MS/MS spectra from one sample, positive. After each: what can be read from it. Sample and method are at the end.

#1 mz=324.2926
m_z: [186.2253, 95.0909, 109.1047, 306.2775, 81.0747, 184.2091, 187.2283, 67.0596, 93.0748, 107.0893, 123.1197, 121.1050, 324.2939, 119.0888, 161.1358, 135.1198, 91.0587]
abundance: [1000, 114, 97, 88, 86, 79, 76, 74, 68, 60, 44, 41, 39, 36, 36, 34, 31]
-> The ion is C20H38NO2+. Much of the strong signal is not assigned to this ion. It comes off at 7.4 min.

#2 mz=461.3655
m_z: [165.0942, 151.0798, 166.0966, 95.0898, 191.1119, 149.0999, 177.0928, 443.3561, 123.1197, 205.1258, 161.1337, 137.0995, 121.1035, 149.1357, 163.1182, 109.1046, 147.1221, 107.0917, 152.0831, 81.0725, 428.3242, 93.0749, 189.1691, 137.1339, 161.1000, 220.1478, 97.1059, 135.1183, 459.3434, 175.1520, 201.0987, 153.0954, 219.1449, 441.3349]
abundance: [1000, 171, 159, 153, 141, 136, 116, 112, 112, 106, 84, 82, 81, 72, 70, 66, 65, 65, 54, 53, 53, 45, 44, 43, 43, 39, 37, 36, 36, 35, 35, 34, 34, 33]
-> The ion is C29H49O4+. A better scan would help confirm this. Much of the strong signal is not assigned to this ion. It comes off at 7.4 min.

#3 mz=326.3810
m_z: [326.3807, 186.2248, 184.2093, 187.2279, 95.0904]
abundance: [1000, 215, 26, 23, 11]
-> The ion is C22H48N+. A better scan would help confirm this. It comes off at 7.4 min.

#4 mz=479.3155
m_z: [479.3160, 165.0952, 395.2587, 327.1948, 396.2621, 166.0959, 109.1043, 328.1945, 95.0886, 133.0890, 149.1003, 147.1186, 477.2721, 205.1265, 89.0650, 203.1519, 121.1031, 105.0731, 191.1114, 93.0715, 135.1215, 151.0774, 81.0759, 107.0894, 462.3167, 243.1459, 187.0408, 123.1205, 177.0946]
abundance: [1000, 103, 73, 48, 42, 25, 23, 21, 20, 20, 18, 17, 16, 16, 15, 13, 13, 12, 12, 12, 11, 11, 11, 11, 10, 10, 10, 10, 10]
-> Likely formula C29H44O4 ([M+Na]+, ion C29H44NaO4+). It comes off at 7.6 min.

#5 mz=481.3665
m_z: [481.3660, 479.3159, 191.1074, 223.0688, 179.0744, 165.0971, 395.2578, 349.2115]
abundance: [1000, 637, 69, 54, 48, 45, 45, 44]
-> Ion formula probably C30H50NaO3+. Another ion of the same compound would help confirm this. It comes off at 7.8 min.

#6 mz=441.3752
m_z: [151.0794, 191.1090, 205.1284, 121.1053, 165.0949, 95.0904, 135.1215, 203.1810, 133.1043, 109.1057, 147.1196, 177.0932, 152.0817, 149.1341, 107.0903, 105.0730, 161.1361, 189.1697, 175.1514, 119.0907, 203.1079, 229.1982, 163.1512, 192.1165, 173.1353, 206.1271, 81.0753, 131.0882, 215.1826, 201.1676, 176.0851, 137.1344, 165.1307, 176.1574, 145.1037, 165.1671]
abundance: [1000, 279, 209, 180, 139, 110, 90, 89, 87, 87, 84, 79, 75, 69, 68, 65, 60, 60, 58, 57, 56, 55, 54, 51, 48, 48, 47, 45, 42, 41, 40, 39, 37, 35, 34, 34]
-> Ion formula probably C30H49O2+. Much of the strong signal is not assigned to this ion. It comes off at 7.9 min.

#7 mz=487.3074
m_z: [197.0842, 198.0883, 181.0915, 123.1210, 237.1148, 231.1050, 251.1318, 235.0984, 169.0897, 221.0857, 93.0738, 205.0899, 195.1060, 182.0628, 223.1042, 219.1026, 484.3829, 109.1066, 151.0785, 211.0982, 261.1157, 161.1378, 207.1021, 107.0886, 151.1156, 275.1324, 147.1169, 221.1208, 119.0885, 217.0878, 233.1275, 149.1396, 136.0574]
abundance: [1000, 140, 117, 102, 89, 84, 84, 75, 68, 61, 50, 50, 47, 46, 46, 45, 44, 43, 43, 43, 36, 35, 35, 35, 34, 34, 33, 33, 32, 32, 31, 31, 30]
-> Ion formula probably C29H43O6+. A better scan would help confirm this. Much of the strong signal is not assigned to this ion. It comes off at 8.0 min.

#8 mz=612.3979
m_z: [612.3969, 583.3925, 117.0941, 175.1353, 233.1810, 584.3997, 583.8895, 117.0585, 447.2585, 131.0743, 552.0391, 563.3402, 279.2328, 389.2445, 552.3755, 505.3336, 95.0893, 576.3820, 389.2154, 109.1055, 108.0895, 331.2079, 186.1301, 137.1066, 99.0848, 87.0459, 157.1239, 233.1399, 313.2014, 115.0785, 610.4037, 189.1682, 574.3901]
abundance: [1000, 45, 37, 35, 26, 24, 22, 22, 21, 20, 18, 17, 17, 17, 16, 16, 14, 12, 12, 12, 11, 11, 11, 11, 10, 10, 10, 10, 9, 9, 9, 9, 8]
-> Precursor loses C2H4O2 to 552.3755. No formula scored well. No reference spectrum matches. It comes off at 8.0 min.

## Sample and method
Organism: Mus musculus
Acquired on: impact
Sample metadata: health: Chagas disease (infected); extract: 50% methanol; method: LC-MS C18 positive ESI, maXis Impact; latitude and longitude as deposited: 32.84 N, 117.26 W; material: feces; treatment: Trypanosoma cruzi infection (CL+Luc); time: day 7 post-infection; infection phase: post
Accession: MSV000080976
